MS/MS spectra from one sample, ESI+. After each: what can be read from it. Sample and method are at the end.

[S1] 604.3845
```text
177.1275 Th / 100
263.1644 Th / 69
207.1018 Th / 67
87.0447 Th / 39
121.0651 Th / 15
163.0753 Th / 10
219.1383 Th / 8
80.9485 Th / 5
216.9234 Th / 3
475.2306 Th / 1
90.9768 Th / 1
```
Likely Cc1cc(CCC(=O)OCCOCCOCCOC(=O)CCc2cc(C)c(O)c(C(C)(C)C)c2)cc(C(C)(C)C)c1O (C34H50O8, [M+NH4]+). (p = 0.85). Eluted at 5.3 min.
Annotated peaks: 87.0447 C4H7O2+ | 121.0651 C8H9O+ | 163.0753 C10H11O2+ | 177.1275 C12H17O+ | 207.1018 C12H15O3+ | 219.1383 C14H19O2+ | 263.1644 C16H23O3+
Candidates for C34H50O8 [M+NH4]+, with the chance of each: 0.85 Cc1cc(CCC(=O)OCCOCCOCCOC(=O)CCc2cc(C)c(O)c(C(C)(C)C)c2)cc(C(C)(C)C)c1O | 0.15 none of these

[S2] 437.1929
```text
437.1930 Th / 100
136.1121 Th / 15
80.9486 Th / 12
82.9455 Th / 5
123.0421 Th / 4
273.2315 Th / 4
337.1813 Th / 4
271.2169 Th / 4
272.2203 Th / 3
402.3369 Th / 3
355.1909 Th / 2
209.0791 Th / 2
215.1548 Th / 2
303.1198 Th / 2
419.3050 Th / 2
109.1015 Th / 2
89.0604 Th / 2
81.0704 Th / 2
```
Best ion formula, uncertain: C24H30NaO6+. The call may need more than this one scan. Eluted at 5.3 min.

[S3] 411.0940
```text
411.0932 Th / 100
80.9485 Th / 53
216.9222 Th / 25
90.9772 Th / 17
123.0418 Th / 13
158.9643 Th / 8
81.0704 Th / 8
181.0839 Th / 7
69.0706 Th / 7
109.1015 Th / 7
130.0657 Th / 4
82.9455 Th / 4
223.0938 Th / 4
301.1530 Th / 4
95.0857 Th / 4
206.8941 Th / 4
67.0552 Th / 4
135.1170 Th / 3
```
Small ions: 135.1170 C10H15+, 130.0657 C9H8N+, 109.1015 C8H13+, 95.0857 C7H11+, 81.0704 C6H9+, 69.0706 C5H9+. Formula: undetermined. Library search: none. Eluted at 5.2 min.

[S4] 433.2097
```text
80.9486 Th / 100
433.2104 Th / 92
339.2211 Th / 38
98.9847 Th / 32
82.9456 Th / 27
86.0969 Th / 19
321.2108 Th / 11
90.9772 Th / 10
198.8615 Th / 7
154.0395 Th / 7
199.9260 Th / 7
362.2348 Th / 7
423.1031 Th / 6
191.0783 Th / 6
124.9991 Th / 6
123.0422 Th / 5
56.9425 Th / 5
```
Composition C24H30N2NaO4+; not identified further. Another ion of the same compound would help confirm this. Eluted at 5.0 min.

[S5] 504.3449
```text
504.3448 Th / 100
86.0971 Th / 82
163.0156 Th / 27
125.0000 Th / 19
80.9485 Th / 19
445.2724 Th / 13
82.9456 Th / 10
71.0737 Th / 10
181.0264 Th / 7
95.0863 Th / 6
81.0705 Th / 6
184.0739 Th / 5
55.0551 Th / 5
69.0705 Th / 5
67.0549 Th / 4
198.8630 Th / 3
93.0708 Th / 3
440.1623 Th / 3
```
Best ion formula, uncertain: C26H51NO6P+. (p = 0.84). Eluted at 5.4 min.
Annotated peaks: 55.0551 C4H7+ | 67.0549 C5H7+ | 69.0705 C5H9+ | 81.0705 C6H9+ | 86.0971 C5H12N+ | 95.0863 C7H11+ | 125.0000 C2H6O4P+ | 163.0156 C5H8O4P+ | 181.0264 C5H10O5P+ | 184.0739 C5H15NO4P+ | 445.2724 C23H42O6P+ (C3H9N lost) | 504.3448 precursor

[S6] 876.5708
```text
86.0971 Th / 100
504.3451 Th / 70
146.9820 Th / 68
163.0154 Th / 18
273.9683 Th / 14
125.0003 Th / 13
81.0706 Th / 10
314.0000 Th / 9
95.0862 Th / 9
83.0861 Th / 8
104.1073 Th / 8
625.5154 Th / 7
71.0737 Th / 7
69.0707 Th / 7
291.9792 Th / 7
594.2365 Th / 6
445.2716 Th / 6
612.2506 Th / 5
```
Small ions: 104.1073 C5H14NO+, 95.0862 C7H11+, 86.0971 C5H12N+, 83.0861 C6H11+, 81.0706 C6H9+, 69.0707 C5H9+. Formula: undetermined. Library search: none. Eluted at 5.4 min.

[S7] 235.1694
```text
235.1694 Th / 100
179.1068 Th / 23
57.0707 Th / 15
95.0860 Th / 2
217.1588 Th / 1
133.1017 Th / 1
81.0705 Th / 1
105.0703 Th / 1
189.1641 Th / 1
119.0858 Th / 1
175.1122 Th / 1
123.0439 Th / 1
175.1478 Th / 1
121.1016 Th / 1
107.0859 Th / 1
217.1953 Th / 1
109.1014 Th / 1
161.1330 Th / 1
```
Likely 3,5-Ditert-butyl-4-hydroxybenzaldehyde, CC(C)(C)c1cc(C=O)cc(C(C)(C)C)c1O (C15H22O2, [M+H]+). (p = 0.84). Eluted at 5.1 min.
Annotated peaks: 57.0707 C4H9+ | 81.0705 C6H9+ | 95.0860 C7H11+ | 105.0703 C8H9+ | 107.0859 C8H11+ | 119.0858 C9H11+ | 121.1016 C9H13+ | 123.0439 C7H7O2+ | 133.1017 C10H13+ | 175.1122 C12H15O+ (C3H8O lost) | 175.1478 C13H19+ (C2H4O2 lost) | 179.1068 C11H15O2+ (C4H8 lost) | 189.1641 C14H21+ (CH2O2 lost) | 217.1588 C15H21O+ (H2O lost) | 235.1694 precursor
Candidates for C15H22O2 [M+H]+, with the chance of each: 0.84 3,5-Ditert-butyl-4-hydroxybenzaldehyde, CC(C)(C)c1cc(C=O)cc(C(C)(C)C)c1O | 0.06 3,5-Di-tert-butylsalicylaldehyde, CC(C)(C)c1cc(C=O)c(O)c(C(C)(C)C)c1 | 0.10 none of these

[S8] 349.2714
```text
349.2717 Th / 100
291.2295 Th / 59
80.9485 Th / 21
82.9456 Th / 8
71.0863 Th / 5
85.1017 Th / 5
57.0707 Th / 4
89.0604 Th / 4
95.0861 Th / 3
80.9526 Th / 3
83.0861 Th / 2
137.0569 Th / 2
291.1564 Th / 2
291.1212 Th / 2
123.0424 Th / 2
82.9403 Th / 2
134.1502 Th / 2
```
Best ion formula, uncertain: C20H38NaO3+. (p = 0.60). Eluted at 5.2 min.
Annotated peaks: 57.0707 C4H9+ | 71.0863 C5H11+ | 83.0861 C6H11+ | 85.1017 C6H13+ | 95.0861 C7H11+ | 137.0569 C6H10NaO2+ | 291.2295 C17H32NaO2+ (C3H6O lost) | 349.2717 precursor

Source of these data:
Mass spectrometer: Q Exactive
This injection: material: phenylalanine-conjugated bile acid standard; run type: standard
Title: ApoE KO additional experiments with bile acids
